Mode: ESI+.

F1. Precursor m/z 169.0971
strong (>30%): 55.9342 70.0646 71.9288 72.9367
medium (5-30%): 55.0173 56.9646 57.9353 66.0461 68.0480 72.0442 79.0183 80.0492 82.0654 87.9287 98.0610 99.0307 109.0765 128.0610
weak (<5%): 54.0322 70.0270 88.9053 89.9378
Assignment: C8H13N2O2+; most likely C8H12N2O2 as [M+H]+. No structure assigned. Much of the strong signal is not assigned to this ion. tR 1.5 min.

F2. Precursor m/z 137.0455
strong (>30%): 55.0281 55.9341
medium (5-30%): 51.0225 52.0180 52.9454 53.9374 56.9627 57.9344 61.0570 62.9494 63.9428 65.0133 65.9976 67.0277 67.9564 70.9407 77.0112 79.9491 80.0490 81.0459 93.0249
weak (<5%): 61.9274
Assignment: Tentative composition C5H5N4O+. Much of the strong signal is not assigned to this ion. tR 0.5 min.

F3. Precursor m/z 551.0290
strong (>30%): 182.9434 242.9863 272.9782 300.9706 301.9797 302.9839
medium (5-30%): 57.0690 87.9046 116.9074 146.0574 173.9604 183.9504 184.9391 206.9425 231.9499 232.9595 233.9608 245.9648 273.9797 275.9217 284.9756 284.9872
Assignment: Likely inorganic or metal-containing ion. Confidence 0.80. tR 4.8 min.

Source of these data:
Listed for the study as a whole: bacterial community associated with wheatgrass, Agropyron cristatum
MS platform: Agilent iFunnel 6550 Q-ToF LC/MS System
Study design: Time-course study of the metabolic stability of control and wheatgrass-associated mixed microbial cultures.
Preparation in this study: Agilent Eclipse C18 column (1.8 um, 2.1x50 mm), water/acetonitrile gradient with 0.1% formic acid, 2-98% in 18 min, 0.4 mL/min; Agilent 6550 Q-ToF, positive mode MS/MS.
Run details: material: mixed microbial culture
Dataset: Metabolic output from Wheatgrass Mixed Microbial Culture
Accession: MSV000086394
